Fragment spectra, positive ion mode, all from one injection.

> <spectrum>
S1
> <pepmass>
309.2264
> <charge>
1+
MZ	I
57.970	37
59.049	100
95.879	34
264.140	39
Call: Tentatively PPG (5), CC(O)COC(C)COC(C)COC(C)COC(C)CO or a related isomer (C15H32O6, [M+H]+). Some main peaks are unassigned, so the spectrum may be mixed. Retention time: 270 s. CE 50.

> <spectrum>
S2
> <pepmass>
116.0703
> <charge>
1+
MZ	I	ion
47.070	10
50.950	12
70.065	100	C4H8N+
116.071	39	C5H10NO2+ (precursor)
Call: C5H10NO2+; most likely C5H9NO2 as [M+H]+. No structure assigned. (p = 0.83). Retention time: 270 s. CE 50.
Candidates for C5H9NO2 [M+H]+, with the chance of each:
- Proline, O=C(O)C1CCCN1: 34%
- none of these: 66%

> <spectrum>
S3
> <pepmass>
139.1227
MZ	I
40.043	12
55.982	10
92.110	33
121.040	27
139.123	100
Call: Best ion formula, uncertain: C8H15N2+. The spectrum may be mixed. Retention time: 270 s. CE 50.

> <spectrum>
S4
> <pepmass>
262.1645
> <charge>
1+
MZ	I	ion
54.993	11
81.869	12
85.028	100	C4H5O2+
223.893	11
262.161	18
Call: Best ion formula, uncertain: C12H24NO5+. (p = 0.52). Retention time: 271 s. CE 50.

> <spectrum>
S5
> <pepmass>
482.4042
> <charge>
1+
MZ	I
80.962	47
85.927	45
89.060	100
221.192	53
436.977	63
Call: Best ion formula, uncertain: C25H56NO7+. A better scan would help confirm this. Some main peaks are unassigned, so the spectrum may be mixed. Retention time: 271 s. CE 50.

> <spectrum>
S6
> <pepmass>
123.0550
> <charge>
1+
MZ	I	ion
49.015	3
76.094	7
80.049	19	C5H6N+
81.070	3
123.055	100	C6H7N2O+ (precursor)
Call: C6H7N2O+; most likely C6H6N2O as [M+H]+. No structure assigned. (p = 0.86). Retention time: 272 s. CE 50.
Candidates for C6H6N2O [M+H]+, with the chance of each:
- Isonicotinamide, NC(=O)c1ccncc1: 37%
- Nicotinamide, NC(=O)c1cccnc1: 17%
- none of these: 46%

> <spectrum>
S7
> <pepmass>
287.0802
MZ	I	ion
79.055	24	C6H7+
81.070	25	C6H9+
97.005	52	CH6O3P+
99.080	29	C6H11O+
111.020	30	C2H8O3P+
177.068	82	C7H14O3P+
180.081	100
181.090	24
Call: C9H21O6P2+; most likely C9H20O6P2 as [M+H]+. No structure assigned. (p = 0.70). Retention time: 272 s. CE 50.
Candidates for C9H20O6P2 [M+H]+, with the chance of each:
- CCC1(COP(C)(=O)OC)COP(C)(=O)OC1: 38%
- none of these: 62%

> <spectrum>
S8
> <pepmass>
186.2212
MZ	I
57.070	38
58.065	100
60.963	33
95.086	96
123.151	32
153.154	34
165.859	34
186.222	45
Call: The ion is C12H28N+. The spectrum may be mixed. Retention time: 272 s. CE 50.

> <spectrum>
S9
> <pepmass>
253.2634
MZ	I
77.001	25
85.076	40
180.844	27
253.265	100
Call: Best ion formula, uncertain: C16H33N2+. Retention time: 272 s. CE 50.

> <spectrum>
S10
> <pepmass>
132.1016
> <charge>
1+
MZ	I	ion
44.049	12	C2H6N+
69.070	4
86.096	100	C5H12N+
132.102	8	C6H14NO2+ (precursor)
Call: [M+H]+ of C6H13NO2; probably Leucine, CC(C)CC(N)C(=O)O or a near isomer. (p = 0.82). Retention time: 273 s. CE 50.
Candidates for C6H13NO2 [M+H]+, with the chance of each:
- Leucine, CC(C)CC(N)C(=O)O: 82%
- none of these: 18%

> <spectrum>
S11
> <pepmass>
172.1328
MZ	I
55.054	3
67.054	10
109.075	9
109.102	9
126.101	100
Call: The ion is C9H18NO2+. Some main peaks are unassigned, so the spectrum may be mixed. The spectrum may be mixed. Retention time: 273 s. CE 50.

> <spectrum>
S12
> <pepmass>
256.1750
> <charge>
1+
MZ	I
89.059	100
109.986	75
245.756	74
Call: The ion is C10H26NO6+. Another ion of the same compound would help confirm this. Retention time: 273 s. CE 50.

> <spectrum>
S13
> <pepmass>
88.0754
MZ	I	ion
42.952	10
43.018	15	C2H3O+
70.065	33	C4H8N+
88.076	100	C4H10NO+ (precursor)
Call: C4H10NO+; most likely C4H9NO as [M+H]+. No structure assigned. (p = 0.85). Retention time: 273 s. CE 50.
Candidates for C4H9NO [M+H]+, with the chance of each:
- 2-(1-Aziridinyl)ethanol, OCCN1CC1: 16%
- 3-aminobut-3-en-2-ol, C=C(N)C(C)O: 4%
- none of these: 80%

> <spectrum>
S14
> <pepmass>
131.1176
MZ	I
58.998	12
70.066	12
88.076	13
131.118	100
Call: C6H15N2O+; most likely C6H14N2O as [M+H]+. No structure assigned. Retention time: 273 s. CE 50.

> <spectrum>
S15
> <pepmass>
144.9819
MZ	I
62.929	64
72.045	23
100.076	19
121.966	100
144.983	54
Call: Reads as inorganic or metal-containing ion. (p = 0.65). Retention time: 274 s. CE 50.

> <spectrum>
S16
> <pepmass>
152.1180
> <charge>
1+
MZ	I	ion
60.901	21
122.071	41	C6H8N3+
137.095	100	C7H11N3+•
152.118	51	C8H14N3+ (precursor)
Call: C8H14N3+; most likely C8H13N3 as [M+H]+. No structure assigned. (p = 0.79). Retention time: 274 s. CE 50.
Candidates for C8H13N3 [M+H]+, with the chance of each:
- 5-ethyl-N,3-dimethylpyrazin-2-amine, CCc1cnc(NC)c(C)n1: 11%
- 4-tert-butylpyrimidin-2-amine, CC(C)(C)c1ccnc(N)n1: 6%
- none of these: 83%

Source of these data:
Species: Homo sapiens (uninfected)
Mass spectrometer: Thermo Orbitrap Exploris 240
Health: uninfected
Treatment: vehicle (DMSO)
Material: red blood cells
Time: 8 h
Sample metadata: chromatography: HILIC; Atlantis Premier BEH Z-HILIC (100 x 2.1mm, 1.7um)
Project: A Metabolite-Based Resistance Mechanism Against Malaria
